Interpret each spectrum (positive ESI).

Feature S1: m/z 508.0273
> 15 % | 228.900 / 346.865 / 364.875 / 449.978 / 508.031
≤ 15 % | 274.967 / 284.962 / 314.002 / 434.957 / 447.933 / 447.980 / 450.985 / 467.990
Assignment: Likely inorganic or metal-containing ion. Elutes at 760 s.

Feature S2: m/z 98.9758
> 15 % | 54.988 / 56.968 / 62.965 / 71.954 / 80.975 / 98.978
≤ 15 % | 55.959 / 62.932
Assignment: Likely inorganic or metal-containing ion. Elutes at 1091 s.

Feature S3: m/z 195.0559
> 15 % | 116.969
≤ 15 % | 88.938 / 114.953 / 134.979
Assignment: Likely inorganic or metal-containing ion. Elutes at 592 s.

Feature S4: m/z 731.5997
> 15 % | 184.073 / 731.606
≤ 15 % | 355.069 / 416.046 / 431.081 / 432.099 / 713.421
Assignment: Ion formula probably C41H84N2O6P+. Elutes at 393 s.
Assigned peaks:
  184.073 C5H15NO4P+
  731.606 C41H84N2O6P+ (precursor)

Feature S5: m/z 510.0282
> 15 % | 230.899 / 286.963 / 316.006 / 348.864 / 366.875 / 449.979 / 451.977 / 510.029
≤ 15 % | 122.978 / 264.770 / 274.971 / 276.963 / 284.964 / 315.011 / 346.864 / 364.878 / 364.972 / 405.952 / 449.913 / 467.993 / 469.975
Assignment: Likely inorganic or metal-containing ion. Elutes at 1003 s.

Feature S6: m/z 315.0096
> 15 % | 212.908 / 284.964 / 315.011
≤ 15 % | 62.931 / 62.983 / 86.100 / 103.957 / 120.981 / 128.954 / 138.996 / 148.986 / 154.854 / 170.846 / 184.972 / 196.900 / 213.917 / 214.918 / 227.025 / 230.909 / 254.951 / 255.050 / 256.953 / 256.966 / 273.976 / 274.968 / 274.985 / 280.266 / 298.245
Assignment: Likely inorganic or metal-containing ion. Elutes at 654 s.

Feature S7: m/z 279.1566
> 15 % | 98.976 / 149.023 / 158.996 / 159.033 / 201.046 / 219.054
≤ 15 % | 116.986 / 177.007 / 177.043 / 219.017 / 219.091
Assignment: Likely calcium adduct ion: CaC10H27N2O4+. Elutes at 1110 s.

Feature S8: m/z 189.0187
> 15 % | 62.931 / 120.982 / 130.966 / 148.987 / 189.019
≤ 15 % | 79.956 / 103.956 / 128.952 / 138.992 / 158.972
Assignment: Likely inorganic or metal-containing ion. Elutes at 1068 s.

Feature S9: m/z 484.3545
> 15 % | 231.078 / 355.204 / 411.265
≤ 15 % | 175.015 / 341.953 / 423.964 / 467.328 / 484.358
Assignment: Ranked ion formulas (unconfirmed): C27H51NO4P+ (80% of fragment height). Elutes at 669 s.

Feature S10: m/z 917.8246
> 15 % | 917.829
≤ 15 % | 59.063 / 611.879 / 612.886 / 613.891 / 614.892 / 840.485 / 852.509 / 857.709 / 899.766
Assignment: Composition C57H109N2O6+; not identified further. Another ion of the same compound would help confirm this. Elutes at 643 s.

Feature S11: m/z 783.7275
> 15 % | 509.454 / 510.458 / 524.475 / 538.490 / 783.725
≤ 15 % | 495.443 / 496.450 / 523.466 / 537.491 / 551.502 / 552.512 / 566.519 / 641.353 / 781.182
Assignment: Composition C48H96NO6+; not identified further. What was isolated is the M+1 isotope of that ion. Elutes at 616 s.

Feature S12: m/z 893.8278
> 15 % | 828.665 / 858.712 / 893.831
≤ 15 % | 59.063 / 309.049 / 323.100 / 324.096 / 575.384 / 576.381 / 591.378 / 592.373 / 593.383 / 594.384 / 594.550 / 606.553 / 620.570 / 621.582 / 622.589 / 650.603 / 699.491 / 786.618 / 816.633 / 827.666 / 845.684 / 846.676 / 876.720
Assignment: Ion formula probably C56H110NO6+. What was isolated is the M+1 isotope of that ion. Elutes at 663 s.

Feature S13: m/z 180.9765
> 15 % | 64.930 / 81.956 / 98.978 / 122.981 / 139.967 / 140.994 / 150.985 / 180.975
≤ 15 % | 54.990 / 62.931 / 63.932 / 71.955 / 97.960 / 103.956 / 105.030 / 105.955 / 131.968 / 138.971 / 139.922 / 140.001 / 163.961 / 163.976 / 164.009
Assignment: Likely inorganic or metal-containing ion. Elutes at 422 s.

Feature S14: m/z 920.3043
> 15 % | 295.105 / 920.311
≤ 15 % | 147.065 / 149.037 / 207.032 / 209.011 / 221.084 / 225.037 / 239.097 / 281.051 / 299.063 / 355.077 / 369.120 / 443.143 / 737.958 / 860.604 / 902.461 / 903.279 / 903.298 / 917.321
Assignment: Likely siloxane background ion. Elutes at 587 s.

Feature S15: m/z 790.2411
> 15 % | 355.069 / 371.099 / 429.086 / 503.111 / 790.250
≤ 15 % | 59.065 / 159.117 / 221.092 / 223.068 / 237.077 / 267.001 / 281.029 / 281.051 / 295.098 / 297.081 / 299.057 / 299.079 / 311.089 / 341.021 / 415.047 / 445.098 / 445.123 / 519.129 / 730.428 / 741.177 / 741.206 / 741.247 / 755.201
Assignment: Losses from the precursor: H2O + NH3 to 755.201. Fragments with one fitting formula: 159.117 C12H15+. Elutes at 406 s.

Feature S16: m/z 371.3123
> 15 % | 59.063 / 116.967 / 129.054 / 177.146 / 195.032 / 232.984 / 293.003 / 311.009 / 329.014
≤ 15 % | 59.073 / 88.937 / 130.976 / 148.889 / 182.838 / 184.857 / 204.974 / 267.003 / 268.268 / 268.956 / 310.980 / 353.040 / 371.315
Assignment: Ion formula probably C22H43O4+. This spectrum alone may not be enough to confirm it. Some main peaks are unassigned, so the spectrum may be mixed. Elutes at 406 s.

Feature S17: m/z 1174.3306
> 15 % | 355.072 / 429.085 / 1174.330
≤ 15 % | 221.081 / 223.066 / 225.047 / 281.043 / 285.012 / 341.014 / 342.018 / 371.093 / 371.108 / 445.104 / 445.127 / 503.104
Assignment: Likely siloxane background ion. A better scan would help confirm this. Elutes at 650 s.

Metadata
Material: lipid standards
Run type: standard
Method: positive ion mode
Project: Metabolomics Workbench ST000667 - GNPS - Diabetic Microvascular Plasma/Tissue Comparison
